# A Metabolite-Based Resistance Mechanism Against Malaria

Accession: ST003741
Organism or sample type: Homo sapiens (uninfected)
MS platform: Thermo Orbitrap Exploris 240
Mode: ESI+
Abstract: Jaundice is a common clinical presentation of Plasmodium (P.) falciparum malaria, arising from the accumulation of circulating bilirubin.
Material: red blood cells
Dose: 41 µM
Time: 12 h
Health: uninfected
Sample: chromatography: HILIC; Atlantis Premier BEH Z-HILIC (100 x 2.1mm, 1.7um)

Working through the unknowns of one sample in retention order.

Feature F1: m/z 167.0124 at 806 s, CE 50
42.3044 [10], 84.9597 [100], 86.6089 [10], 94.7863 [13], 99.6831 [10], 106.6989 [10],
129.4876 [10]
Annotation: Reads as inorganic or metal-containing ion. This scan alone may not settle the call.

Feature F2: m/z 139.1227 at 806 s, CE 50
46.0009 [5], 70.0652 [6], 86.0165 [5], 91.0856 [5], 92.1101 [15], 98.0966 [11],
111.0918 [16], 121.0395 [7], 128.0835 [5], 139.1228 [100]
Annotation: The ion is C8H15N2+.

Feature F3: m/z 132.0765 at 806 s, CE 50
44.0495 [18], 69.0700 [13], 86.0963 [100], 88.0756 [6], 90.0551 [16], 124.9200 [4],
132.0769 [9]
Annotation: The ion is C4H10N3O2+. Some main peaks are unassigned, so the spectrum may be mixed. The spectrum may be mixed.

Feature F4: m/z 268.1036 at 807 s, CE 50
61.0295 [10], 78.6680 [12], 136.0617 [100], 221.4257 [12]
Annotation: The ion is C10H14N5O4+. This scan alone may not settle the call.
Peak assignments: 136.0617: C5H6N5+ (C5H8O4 lost)
Structure candidates for C10H13N5O4 [M+H]+, most likely first: 2-(hydroxymethyl)-5-(2-imino-1H-purin-9-yl)oxolane-3,4-diol, N=c1nc2c(c[nH]1)ncn2C1OC(CO)C(O)C1O: 14%; Adenosine, Nc1ncnc2c1ncn2C1OC(CO)C(O)C1O: 5%; Nc1nncc2c1ncn2C1OC(CO)C(O)C1O: 4%; not listed: 77%

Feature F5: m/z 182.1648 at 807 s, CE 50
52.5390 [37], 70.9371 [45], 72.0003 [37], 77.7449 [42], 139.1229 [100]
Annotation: The ion is C10H20N3+.

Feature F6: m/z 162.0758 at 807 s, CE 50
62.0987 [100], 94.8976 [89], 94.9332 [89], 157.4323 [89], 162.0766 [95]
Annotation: Ion formula probably C6H12NO4+. This scan alone may not settle the call. Some main peaks are unassigned, so the spectrum may be mixed. The spectrum may be mixed.

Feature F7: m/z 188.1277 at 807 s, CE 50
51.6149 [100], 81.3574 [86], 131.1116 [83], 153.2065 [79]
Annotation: The ion is C9H18NO3+. This scan alone may not settle the call. Some main peaks are unassigned, so the spectrum may be mixed.

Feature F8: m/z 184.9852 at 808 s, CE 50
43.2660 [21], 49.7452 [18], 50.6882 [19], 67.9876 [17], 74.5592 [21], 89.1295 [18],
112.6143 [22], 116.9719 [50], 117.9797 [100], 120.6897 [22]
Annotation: Reads as inorganic or metal-containing ion. This scan alone may not settle the call.

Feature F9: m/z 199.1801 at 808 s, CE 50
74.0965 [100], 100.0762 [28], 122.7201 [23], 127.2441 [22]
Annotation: Likely formula C11H22N2O ([M+H]+, ion C11H23N2O+). Class: Organic carbonic acids and derivatives.
Peak assignments: 100.0762: C5H10NO+ (C6H13N lost); 74.0965: C4H12N+ (C7H11NO lost)
Structure candidates for C11H22N2O [M+H]+, most likely first: 3-cyclohexyl-1,1-diethylurea, CCN(CC)C(=O)NC1CCCCC1: 22%; not listed: 78%

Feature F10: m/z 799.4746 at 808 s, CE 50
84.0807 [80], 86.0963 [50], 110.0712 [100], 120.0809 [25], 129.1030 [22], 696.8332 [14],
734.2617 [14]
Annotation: Fragments with one fitting formula: 120.0809 C8H10N+, 110.0712 C5H8N3+, 86.0963 C5H12N+, 84.0807 C5H10N+. No confident formula. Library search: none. The spectrum may be mixed.

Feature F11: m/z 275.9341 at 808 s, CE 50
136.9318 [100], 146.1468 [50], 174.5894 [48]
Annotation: Reads as inorganic or metal-containing ion. This scan alone may not settle the call.

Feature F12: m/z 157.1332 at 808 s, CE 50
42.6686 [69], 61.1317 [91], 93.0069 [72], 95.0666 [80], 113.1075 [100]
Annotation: Ion formula probably C8H17N2O+. Some main peaks are unassigned, so the spectrum may be mixed.

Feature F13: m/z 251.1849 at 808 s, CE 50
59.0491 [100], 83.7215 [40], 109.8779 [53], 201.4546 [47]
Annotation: The ion is C12H27O5+. This scan alone may not settle the call. Some main peaks are unassigned, so the spectrum may be mixed.

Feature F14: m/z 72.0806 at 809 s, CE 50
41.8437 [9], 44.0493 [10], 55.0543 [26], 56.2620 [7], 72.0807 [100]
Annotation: Likely formula C4H9N ([M+H]+, ion C4H10N+).
Peak assignments: 72.0807: C4H10N+ (precursor); 55.0543: C4H7+ (NH3 lost); 44.0493: C2H6N+ (C2H4 lost)
Structure candidates, most likely first: Pyrrolidine, C1CCNC1 as [M+H]+: 22%; 1-aminobutan-2-ol, CCC(O)CN as [M+H-H2O]+: 3%; not listed: 75%

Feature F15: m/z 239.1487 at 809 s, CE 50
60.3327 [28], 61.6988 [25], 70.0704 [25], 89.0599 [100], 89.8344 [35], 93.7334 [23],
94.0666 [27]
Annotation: [M+H]+ of C10H22O6; best candidate, uncertain: pentaethylene glycol, OCCOCCOCCOCCOCCO. Some main peaks are unassigned, so the spectrum may be mixed.

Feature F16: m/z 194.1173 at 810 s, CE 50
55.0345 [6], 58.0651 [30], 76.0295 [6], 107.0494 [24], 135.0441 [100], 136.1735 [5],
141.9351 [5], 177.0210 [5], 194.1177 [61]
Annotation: Losses from the precursor: C3H9N to 135.0441. Fragments with one fitting formula: 107.0494 C7H7O+, 58.0651 C3H8N+. No confident formula. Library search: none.

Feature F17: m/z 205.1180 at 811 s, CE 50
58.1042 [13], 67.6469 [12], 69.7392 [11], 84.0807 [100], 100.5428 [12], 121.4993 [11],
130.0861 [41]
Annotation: Likely formula C8H16N2O4 ([M+H]+, ion C8H17N2O4+). Class: Carboxylic acids and derivatives.
Peak assignments: 130.0861: C6H12NO2+ (C2H5NO2 lost); 84.0807: C5H10N+ (C3H7NO4 lost)
Structure candidates for C8H16N2O4 [M+H]+, most likely first: CML - carboxymethyl lysine, NC(CCCCNCC(=O)O)C(=O)O: 28%; not listed: 72%

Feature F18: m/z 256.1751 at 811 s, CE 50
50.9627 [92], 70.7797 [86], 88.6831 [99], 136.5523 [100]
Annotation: The ion is C10H26NO6+. This ion alone may not settle the call. Some main peaks are unassigned, so the spectrum may be mixed.

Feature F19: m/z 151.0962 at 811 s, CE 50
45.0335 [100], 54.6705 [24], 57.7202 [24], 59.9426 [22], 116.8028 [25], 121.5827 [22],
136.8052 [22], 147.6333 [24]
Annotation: The ion is C6H15O4+. This scan alone may not settle the call. Some main peaks are unassigned, so the spectrum may be mixed.

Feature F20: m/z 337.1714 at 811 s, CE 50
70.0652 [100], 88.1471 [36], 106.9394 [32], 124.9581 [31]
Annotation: Ion formula probably C12H25N4O7+. This scan alone may not settle the call.
Peak assignments: 70.0652: C4H8N+
Structure candidates for C12H24N4O7 [M+H]+, most likely first: NC(N)=NCCCC(N)C(=O)OCC1OC(O)C(O)C(O)C1O: 17%; NC(N)=NCCCC(NCC(=O)C(O)C(O)C(O)CO)C(=O)O: 8%; NC(N)=NCCCC(N)C(=O)OCC(=O)C(O)C(O)C(O)CO: 7%; NC(N)=NCCCC(N)C(=O)OC1(CO)OCC(O)C(O)C1O: 5%; NC(N)=NCCCC(N)C(=O)OC(C=O)C(O)C(O)C(O)CO: 3%; not listed: 60%

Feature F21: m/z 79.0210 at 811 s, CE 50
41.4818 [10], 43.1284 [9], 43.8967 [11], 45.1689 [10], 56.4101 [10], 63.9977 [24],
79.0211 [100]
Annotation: The ion is C2H7OS+. This scan alone may not settle the call.

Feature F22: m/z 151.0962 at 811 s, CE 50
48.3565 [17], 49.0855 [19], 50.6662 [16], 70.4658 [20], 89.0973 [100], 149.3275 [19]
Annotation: The ion is C6H15O4+. This scan alone may not settle the call.

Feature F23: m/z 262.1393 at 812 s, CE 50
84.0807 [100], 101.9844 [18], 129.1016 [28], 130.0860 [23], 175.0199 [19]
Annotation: [M+H]+ of C10H19N3O5; a weak lead is H-Lys-Asp-OH, NCCCCC(N)C(=O)NC(CC(=O)O)C(=O)O or something close to it. Class: Carboxylic acids and derivatives.
Peak assignments: 130.0860: C6H12NO2+ (C4H8N2O3 lost); 129.1016: C6H13N2O+ (C4H7NO4 lost); 84.0807: C5H10N+ (C5H10N2O5 lost)
Structure candidates for C10H19N3O5 [M+H]+, most likely first: Alpha-Aspartyl-lysine, NCCCCC(NC(=O)C(N)CC(=O)O)C(=O)O: 29%; H-Lys-Asp-OH, NCCCCC(N)C(=O)NC(CC(=O)O)C(=O)O: 5%; not listed: 66%

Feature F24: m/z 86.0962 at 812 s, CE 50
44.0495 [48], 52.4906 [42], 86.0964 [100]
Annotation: The ion is C5H12N+. This scan alone may not settle the call.
Peak assignments: 86.0964: C5H12N+ (precursor); 44.0495: C2H6N+ (C3H6 lost)

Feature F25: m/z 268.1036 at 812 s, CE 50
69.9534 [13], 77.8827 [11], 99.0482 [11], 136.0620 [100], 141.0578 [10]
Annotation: Ion formula probably C10H14N5O4+.
Peak assignments: 136.0620: C5H6N5+ (C5H8O4 lost)
Structure candidates for C10H13N5O4 [M+H]+, most likely first: 2-(hydroxymethyl)-5-(2-imino-1H-purin-9-yl)oxolane-3,4-diol, N=c1nc2c(c[nH]1)ncn2C1OC(CO)C(O)C1O: 15%; Adenosine, Nc1ncnc2c1ncn2C1OC(CO)C(O)C1O: 4%; not listed: 81%

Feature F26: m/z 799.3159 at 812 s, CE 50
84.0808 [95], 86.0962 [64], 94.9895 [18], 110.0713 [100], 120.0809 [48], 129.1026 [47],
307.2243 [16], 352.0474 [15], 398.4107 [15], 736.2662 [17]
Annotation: Fragments with one fitting formula: 120.0809 C8H10N+, 110.0713 C5H8N3+, 86.0962 C5H12N+, 84.0808 C5H10N+. No confident formula. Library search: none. The spectrum may be mixed.

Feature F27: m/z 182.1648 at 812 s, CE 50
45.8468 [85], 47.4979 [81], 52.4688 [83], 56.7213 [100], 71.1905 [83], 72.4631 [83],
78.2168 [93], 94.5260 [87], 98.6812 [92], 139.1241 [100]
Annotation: The ion is C10H20N3+. This scan alone may not settle the call. Some main peaks are unassigned, so the spectrum may be mixed.

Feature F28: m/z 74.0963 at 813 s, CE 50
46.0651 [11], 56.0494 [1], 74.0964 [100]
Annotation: The ion is C4H12N+. Class: Organonitrogen compounds. May be an in-source fragment.
Peak assignments: 74.0964: C4H12N+ (precursor); 46.0651: C2H8N+ (C2H4 lost)

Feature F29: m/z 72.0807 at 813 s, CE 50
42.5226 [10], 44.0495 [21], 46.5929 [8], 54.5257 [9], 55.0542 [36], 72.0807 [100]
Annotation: Likely formula C4H9N ([M+H]+, ion C4H10N+).
Peak assignments: 72.0807: C4H10N+ (precursor); 55.0542: C4H7+ (NH3 lost); 44.0495: C2H6N+ (C2H4 lost)
Structure candidates for C4H9N [M+H]+, most likely first: Pyrrolidine, C1CCNC1: 18%; butan-1-imine, CCCC=N: 3%; not listed: 79%

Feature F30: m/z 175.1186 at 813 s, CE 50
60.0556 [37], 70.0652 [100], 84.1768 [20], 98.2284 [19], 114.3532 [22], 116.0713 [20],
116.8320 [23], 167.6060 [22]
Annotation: Likely Arginine, NC(N)=NCCCC(N)C(=O)O (C6H14N4O2, [M+H]+). Class: Carboxylic acids and derivatives.
Peak assignments: 116.0713: C5H10NO2+ from *CCCC(N)C(=O)O; 70.0652: C4H8N+ (C2H7N3O2 lost)
Structure candidates for C6H14N4O2 [M+H]+, most likely first: Arginine, NC(N)=NCCCC(N)C(=O)O: 89%; not listed: 11%

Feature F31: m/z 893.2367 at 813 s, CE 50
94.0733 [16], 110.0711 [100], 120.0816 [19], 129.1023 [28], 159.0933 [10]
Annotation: Fragments with one fitting formula: 129.1023 C6H13N2O+, 110.0711 C5H8N3+. No confident formula. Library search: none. The spectrum may be mixed.

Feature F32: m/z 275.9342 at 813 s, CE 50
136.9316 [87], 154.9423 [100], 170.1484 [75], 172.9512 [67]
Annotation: Reads as inorganic or metal-containing ion.

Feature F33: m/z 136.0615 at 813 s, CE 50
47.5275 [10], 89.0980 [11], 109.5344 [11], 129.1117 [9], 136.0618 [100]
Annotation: The ion is C5H6N5+. This scan alone may not settle the call.

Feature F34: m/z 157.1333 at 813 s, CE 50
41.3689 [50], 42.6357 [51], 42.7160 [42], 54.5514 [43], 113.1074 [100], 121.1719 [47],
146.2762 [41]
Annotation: The ion is C8H17N2O+. This scan alone may not settle the call. Some main peaks are unassigned, so the spectrum may be mixed.
